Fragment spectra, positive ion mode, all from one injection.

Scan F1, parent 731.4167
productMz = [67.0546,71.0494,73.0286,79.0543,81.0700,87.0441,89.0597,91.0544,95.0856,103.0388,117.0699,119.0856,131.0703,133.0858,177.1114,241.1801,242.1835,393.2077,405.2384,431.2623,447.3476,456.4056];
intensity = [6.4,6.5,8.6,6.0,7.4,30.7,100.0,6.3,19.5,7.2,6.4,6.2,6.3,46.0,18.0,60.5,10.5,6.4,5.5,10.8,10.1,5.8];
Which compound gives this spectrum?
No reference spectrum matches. Candidate ion formulas, none certain: C44H59O9+ (96% of fragment height). Small ions: 103.0388 C4H7O3+, 95.0856 C7H11+, 89.0597 C4H9O2+, 87.0441 C4H7O2+, 81.0700 C6H9+, 73.0286 C3H5O2+, 71.0494 C4H7O+, 67.0546 C5H7+. RT = 5.1 min

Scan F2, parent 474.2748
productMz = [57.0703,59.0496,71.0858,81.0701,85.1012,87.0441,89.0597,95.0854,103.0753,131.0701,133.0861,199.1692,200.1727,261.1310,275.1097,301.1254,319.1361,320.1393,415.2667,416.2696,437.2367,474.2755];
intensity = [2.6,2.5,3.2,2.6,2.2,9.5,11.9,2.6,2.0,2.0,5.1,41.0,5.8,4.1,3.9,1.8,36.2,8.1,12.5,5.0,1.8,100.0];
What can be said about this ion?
Likely formula C22H42O9 ([M+Na]+, ion C22H42NaO9+). What was isolated is the M+1 isotope of that ion. Estimated probability 0.71. RT = 5.9 min

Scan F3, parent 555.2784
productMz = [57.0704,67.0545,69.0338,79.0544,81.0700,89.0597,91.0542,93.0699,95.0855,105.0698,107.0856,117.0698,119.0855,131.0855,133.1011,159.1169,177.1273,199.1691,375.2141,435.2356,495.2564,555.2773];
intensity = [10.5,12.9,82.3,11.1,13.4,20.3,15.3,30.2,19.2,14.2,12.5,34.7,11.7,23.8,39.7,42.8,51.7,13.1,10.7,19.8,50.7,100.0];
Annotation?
Best ion formula, uncertain: C26H44NaO11+. This ion alone may not settle the call. Estimated probability 0.75. RT = 6.0 min

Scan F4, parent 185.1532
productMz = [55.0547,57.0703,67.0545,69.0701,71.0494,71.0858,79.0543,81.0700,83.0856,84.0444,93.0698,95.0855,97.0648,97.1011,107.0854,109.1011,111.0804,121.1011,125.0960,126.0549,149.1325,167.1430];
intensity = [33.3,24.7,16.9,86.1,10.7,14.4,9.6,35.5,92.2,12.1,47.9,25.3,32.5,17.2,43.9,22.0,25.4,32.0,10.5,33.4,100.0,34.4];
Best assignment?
Fragments: 149.1325 C11H17+, 107.0854 C8H11+, 93.0698 C7H9+, 83.0856 C6H11+, 81.0700 C6H9+, 69.0701 C5H9+. Likely delta-Undecalactone, CCCCCCC1CCCC(=O)O1 or a close isomer (C11H20O2, [M+H]+). Estimated probability 0.80. RT = 6.4 min.
Chance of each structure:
delta-Undecalactone, CCCCCCC1CCCC(=O)O1 as [M+H]+ 31%
11-hydroxyundecanoic acid, O=C(O)CCCCCCCCCCO as [M+H-H2O]+ 6%
CCCCCCC1(C)CCC(=O)O1 as [M+H]+ 4%
other 59%

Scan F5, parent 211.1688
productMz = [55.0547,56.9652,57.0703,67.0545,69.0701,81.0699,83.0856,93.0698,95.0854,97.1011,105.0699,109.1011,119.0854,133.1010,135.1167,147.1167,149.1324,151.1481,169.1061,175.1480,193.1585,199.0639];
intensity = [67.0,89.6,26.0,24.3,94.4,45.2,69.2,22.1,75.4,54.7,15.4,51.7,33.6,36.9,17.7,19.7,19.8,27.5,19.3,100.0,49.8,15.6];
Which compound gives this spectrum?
Assigned ions: 175.1480 C13H19+, 95.0854 C7H11+, 83.0856 C6H11+, 69.0701 C5H9+. Likely formula C13H22O2 ([M+H]+, ion C13H23O2+). Estimated probability 0.84. RT = 6.4 min

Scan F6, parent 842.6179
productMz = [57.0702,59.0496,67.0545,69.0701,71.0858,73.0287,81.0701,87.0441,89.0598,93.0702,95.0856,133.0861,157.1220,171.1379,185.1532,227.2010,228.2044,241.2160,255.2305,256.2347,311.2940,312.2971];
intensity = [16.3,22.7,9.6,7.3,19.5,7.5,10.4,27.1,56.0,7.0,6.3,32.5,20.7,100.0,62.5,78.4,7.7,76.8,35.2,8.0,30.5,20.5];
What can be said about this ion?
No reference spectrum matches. No formula scored well. Small ions: 171.1379 C10H19O2+, 89.0598 C4H9O2+, 87.0441 C4H7O2+, 81.0701 C6H9+, 71.0858 C5H11+, 67.0545 C5H7+, 59.0496 C3H7O+, 57.0702 C4H9+. RT = 8.6 min

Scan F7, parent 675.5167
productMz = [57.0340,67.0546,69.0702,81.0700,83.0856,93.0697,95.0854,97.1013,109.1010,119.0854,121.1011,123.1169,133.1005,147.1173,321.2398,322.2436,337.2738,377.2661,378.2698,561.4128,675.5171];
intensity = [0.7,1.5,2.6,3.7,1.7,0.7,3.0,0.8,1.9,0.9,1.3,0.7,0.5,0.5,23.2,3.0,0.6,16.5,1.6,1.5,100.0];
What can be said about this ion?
Fragment formulas: 377.2661 C21H38NaO4+, 321.2398 C18H34NaO3+, 81.0700 C6H9+. Best ion formula, uncertain: C39H72NaO7+. RT = 8.8 min

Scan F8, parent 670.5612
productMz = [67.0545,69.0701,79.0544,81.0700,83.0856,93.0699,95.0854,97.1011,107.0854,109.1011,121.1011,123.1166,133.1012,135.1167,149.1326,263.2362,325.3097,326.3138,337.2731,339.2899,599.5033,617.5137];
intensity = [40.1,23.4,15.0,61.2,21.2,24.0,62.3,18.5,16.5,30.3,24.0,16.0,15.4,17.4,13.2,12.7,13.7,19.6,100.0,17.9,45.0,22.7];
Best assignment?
Fragments: 599.5033 C39H67O4+, 337.2731 C21H37O3+, 95.0854 C7H11+, 81.0700 C6H9+. Likely formula C39H72O7 ([M+NH4]+, ion C39H76NO7+). Estimated probability 0.94. RT = 8.8 min

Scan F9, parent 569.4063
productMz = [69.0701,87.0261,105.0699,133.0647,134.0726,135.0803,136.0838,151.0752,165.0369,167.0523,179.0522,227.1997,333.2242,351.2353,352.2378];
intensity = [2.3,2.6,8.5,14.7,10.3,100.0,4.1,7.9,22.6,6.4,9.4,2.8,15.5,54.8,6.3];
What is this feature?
Fragments: 351.2353 C21H35O2S+, 165.0369 C9H9OS+, 135.0803 C9H11O+. Best ion formula, uncertain: C33H61O3S2+. Estimated probability 0.60. RT = 9.2 min.
Chance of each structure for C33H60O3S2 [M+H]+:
2,4-bis(dodecylsulfinylmethyl)-6-methylphenol, CCCCCCCCCCCCS(=O)Cc1cc(C)c(O)c(CS(=O)CCCCCCCCCCCC)c1 16%
Cc1cc(CSCCCCCCCCCCCCO)cc(CSCCCCCCCCCCCCO)c1O (in silico) 3%
other 81%

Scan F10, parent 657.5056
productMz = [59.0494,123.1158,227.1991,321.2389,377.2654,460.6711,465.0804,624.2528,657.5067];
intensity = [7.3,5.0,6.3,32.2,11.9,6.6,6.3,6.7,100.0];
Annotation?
Fragments: 377.2654 C21H38NaO4+, 321.2389 C18H34NaO3+, 59.0494 C3H7O+. Best ion formula, uncertain: C39H70NaO6+. RT = 9.5 min

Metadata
Species: Homo sapiens
Mass spectrometer: Q Exactive
Study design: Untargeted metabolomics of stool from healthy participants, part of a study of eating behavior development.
Material: stool
Extract: ethanol-water (9:1)
Method: C18 RP-UHPLC, Q Exactive, positive mode
Clinical group: healthy
Title: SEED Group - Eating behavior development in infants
Keywords: Metabolomics
